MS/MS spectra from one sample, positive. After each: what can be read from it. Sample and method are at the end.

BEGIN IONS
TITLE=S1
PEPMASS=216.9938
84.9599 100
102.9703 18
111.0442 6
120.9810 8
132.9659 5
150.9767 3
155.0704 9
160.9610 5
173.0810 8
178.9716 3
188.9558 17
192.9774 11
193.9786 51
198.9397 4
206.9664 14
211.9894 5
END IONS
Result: Reads as inorganic or metal-containing ion. Confidence 0.80. Observed at 0.6 min.

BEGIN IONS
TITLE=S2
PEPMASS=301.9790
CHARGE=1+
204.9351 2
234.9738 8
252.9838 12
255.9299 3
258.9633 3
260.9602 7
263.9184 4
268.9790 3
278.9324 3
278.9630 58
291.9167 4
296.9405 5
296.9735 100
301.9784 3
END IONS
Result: Reads as inorganic or metal-containing ion. Confidence 0.80. Observed at 0.6 min.

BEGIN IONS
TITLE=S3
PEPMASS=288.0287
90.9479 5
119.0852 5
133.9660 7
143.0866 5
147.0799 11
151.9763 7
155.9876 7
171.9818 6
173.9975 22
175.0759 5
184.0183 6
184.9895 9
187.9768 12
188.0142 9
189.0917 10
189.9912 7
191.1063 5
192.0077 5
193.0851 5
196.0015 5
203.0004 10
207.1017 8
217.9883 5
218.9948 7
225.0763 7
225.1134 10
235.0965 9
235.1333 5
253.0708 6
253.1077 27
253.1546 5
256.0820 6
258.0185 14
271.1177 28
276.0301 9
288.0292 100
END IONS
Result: Mass differences fit CH2O to 258.0185. Observed at 3.6 min.

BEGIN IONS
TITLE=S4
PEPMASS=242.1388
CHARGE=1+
83.0494 5 C5H7O+ (C7H13NO3 lost)
93.0698 3
95.0492 4
95.0857 3
96.0809 7 C6H10N+ (C6H10O4 lost)
97.0646 3
101.0594 3
103.0754 10 C5H11O2+ (C7H9NO2 lost)
104.0787 6
105.0699 9 C8H9+ (C4H11NO4 lost)
105.0797 4
108.0444 3
109.0648 5 C7H9O+ (C5H11NO3 lost)
110.0602 7 C6H8NO+ (C6H12O3 lost)
114.0915 100 C6H12NO+ (C6H8O3 lost)
119.0858 3
136.0757 15 C8H10NO+ (C4H10O3 lost)
140.0708 8 C7H10NO2+ (C5H10O2 lost)
164.0704 12 C9H10NO2+ (C3H10O2 lost)
168.0652 5 C8H10NO3+ (C4H10O lost)
168.1023 4
178.1238 4 C11H16NO+ (CH2O2 + H2O lost)
182.0812 50 C9H12NO3+ (C3H8O lost)
196.0968 9 C10H14NO3+ (C2H6O lost)
196.1329 4
198.1036 3
207.1020 6 C12H15O3+ (H2O + NH3 lost)
210.0764 10
210.1128 7 C11H16NO3+ (CH4O lost)
214.1443 10 C11H20NO3+ (CO lost)
224.0912 14
224.1287 8 C12H18NO3+ (H2O lost)
224.1645 5
225.0768 3
225.1118 6 C12H17O4+ (NH3 lost)
242.1393 8 precursor
END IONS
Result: Ion formula probably C12H20NO4+. A better scan would help confirm this. Confidence 0.76. Observed at 3.8 min.

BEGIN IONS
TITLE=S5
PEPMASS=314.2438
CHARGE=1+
83.0859 8 C6H11+
100.0756 13 C5H10NO+
100.1122 69 C6H14N+
113.0596 6 C6H9O2+
121.0646 7 C8H9O+ (C8H23N3O2 lost)
124.0758 6 C7H10NO+ (C9H22N2O2 lost)
128.0704 11 C6H10NO2+ (C10H22N2O lost)
145.1008 6 C11H13+ (C5H19N3O3 lost)
152.0706 6 C8H10NO2+ (C8H22N2O lost)
170.1542 100 C10H20NO+ (C6H12N2O2 lost)
173.0964 8
182.1544 15 C11H20NO+ (C5H12N2O2 lost)
187.1124 8
187.1806 24 C10H23N2O+ (C6H9NO2 lost)
191.1068 9
210.1493 49 C12H20NO2+ (C4H12N2O lost)
215.1071 10
219.1018 11
222.0765 6
227.1758 12 C12H23N2O2+ (C4H9NO lost)
228.1601 31 C12H22NO3+ (C4H10N2 lost)
233.1183 16
236.0928 11
251.0918 7
251.1283 9
254.1027 6
261.1127 21
264.0883 7
279.0898 6
279.1227 36
282.0972 35
296.1125 11
297.0990 7
297.1331 30
297.2178 84 C16H29N2O3+ (NH3 lost)
314.2434 35 precursor
END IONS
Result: C16H32N3O3+; most likely C16H31N3O3 as [M+H]+. No structure assigned. Class: Fatty Acyls. Confidence 0.90. Observed at 4.4 min.

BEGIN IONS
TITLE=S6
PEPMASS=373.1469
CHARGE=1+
109.0652 5 C7H9O+
114.0916 6
117.0549 4 C5H9O3+
133.1018 4 C10H13+
137.0598 5 C8H9O2+
147.0801 4 C10H11O+
161.0962 4 C11H13O+
177.0918 4 C11H13O2+ (C4H13NaO7 lost)
187.1124 4 C13H15O+ (C2H11NaO8 lost)
189.0913 5 C12H13O2+ (C3H13NaO7 lost)
203.1076 4 C13H15O2+ (C2H11NaO7 lost)
207.0656 4
207.1012 4 C12H15O3+ (C3H11NaO6 lost)
210.1485 9
215.1071 4 C14H15O2+ (CH11NaO7 lost)
231.1012 5 C14H15O3+ (CH11NaO6 lost)
246.1181 4
257.0995 48 C10H18NaO6+ (C5H8O3 lost)
264.1284 4
273.1151 5
274.1158 6
277.1086 5 C15H17O5+ (H9NaO4 lost)
291.1222 8
292.1254 7
292.1586 4
310.1338 6
310.1809 5
313.1270 6 C13H22NaO7+ (C2H4O2 lost)
320.1204 8
320.1572 4
337.1300 4
337.1676 4
338.1311 17
338.1676 6
356.1423 8
373.1460 100 precursor
END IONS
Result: C15H26NaO9+; most likely C15H26O9 as [M+Na]+. No structure assigned. This ion alone may not settle the call. Confidence 0.72. Observed at 4.8 min.

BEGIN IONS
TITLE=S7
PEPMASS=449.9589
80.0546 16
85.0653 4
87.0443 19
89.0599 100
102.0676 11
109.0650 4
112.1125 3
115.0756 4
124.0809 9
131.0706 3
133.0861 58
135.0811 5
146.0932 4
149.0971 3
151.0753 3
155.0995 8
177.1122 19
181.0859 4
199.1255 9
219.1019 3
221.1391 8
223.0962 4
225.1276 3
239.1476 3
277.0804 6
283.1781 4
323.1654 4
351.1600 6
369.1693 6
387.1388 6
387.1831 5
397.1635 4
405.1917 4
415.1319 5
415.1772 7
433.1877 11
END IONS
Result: Low-mass fragments fit 135.0811 C9H11O+, 133.0861 C6H13O3+, 89.0599 C4H9O2+, 87.0443 C4H7O2+. Observed at 6.1 min.

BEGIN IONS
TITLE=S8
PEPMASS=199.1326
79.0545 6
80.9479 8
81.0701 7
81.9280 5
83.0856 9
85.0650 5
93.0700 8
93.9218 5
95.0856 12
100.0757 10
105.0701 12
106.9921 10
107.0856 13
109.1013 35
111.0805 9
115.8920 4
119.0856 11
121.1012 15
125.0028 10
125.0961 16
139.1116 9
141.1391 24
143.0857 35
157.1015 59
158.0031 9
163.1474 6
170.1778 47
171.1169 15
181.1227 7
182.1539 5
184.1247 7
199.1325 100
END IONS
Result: Composition C11H19O3+; not identified further. Observed at 8.1 min.

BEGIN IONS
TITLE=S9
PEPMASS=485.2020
87.0441 12 C4H7O2+
89.0600 6 C4H9O2+
99.0445 7 C5H7O2+
111.0442 16 C6H7O2+
115.0756 6 C6H11O2+
129.0548 9 C6H9O3+
144.8610 6
149.0232 20 C8H5O3+
153.9215 6
155.0708 50 C8H11O3+
163.0404 6
187.0966 47 C9H15O4+
192.9811 6
193.0493 37 C10H9O4+
207.0657 13 C11H11O4+
237.0758 15 C12H13O5+
255.0867 6 C12H15O6+
281.1027 100 C14H17O6+
340.1706 7
409.1500 8 C20H25O9+ (C3H8O2 lost)
423.1711 9
453.1738 40 C22H29O10+ (CH4O lost)
END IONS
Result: C23H33O11+; most likely C23H32O11 as [M+H]+. No structure assigned. Confidence 0.90. Observed at 8.1 min.

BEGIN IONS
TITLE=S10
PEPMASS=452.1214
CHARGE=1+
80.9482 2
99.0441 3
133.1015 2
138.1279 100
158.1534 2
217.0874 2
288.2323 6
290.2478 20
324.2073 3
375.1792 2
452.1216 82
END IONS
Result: Low-mass fragments fit 138.1279 C9H16N+. Ranked ion formulas (unconfirmed): C20H22NO11+ (57% of fragment height). Observed at 8.2 min.

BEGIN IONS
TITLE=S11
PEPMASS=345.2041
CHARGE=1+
79.0543 4 C6H7+
80.9481 4
81.0701 5 C6H9+
83.0495 2 C5H7O+
85.0653 3 C5H9O+
93.0701 5 C7H9+
95.0854 6 C7H11+
98.9838 3
105.0703 3 C8H9+
107.0856 6 C8H11+
109.0647 5 C7H9O+
109.1010 5 C8H13+
119.0857 5 C9H11+
121.1013 4 C9H13+
123.0805 3 C8H11O+
123.1167 3 C9H15+
133.1011 5 C10H13+
137.0963 3 C9H13O+
139.0755 3 C8H11O2+
145.1015 3 C11H13+
149.0974 3
155.1065 4 C9H15O2+ (C10H15NaO2 lost)
157.1010 3 C12H13+ (C7H17NaO4 lost)
159.1171 3 C12H15+ (C7H15NaO4 lost)
189.1276 3 C13H17O+ (C6H13NaO3 lost)
200.1651 4
213.1294 3
239.1439 3 C17H19O+ (C2H11NaO3 lost)
284.2960 10
285.1865 3 C19H25O2+ (H5NaO2 lost)
287.1651 2
309.1844 4
309.2988 4
327.1590 3
327.1962 6
345.2043 100 precursor
END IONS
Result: Ion formula probably C19H30NaO4+. Confidence 0.57. Observed at 9.6 min.

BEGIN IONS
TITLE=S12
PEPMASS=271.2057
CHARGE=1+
87.0810 5 C5H11O+ (C14H16 lost)
105.0699 7 C8H9+ (C11H18O lost)
109.1010 14 C8H13+ (C11H14O lost)
143.0852 7 C11H11+ (C8H16O lost)
145.1008 6 C11H13+ (C8H14O lost)
185.1316 7
187.1118 10 C13H15O+ (C6H12 lost)
201.1271 9 C14H17O+ (C5H10 lost)
229.1206 5
233.2816 5
264.9035 6
271.2057 100 precursor
END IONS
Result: Ion formula probably C19H27O+. Confidence 0.73. Observed at 11.1 min.
Structure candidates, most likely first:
16% Sphaeropsidin G, C=CC1(C)C=C2C(=O)CC3C(=C2CC1)CCCC3(C)C as [M+H]+
9% CC(C)c1ccc2c(c1)C(O)CC1C(C)(O)CCCC21C as [M+H-H2O]+
4% CC(=O)C1(C)CCCC2(C)c3cc(C)ccc3CCC12 as [M+H]+
71% something else

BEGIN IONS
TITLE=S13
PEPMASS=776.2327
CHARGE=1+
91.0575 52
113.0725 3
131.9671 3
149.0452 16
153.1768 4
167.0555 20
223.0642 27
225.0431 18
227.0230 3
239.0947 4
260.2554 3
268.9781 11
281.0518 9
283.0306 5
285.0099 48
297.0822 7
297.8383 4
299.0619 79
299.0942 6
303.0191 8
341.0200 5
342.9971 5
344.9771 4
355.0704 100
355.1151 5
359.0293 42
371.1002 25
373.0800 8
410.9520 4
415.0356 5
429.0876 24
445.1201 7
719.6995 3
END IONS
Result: Reads as siloxane background ion. Confidence 0.95. Observed at 12.9 min.

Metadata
Source given for the study: environmental samples
Mass spectrometer: Q Exactive
Sample: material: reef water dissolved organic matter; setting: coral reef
Study: Moorea2021 Diel PearlJam Recharge
Keywords: Coral reefs, DOM
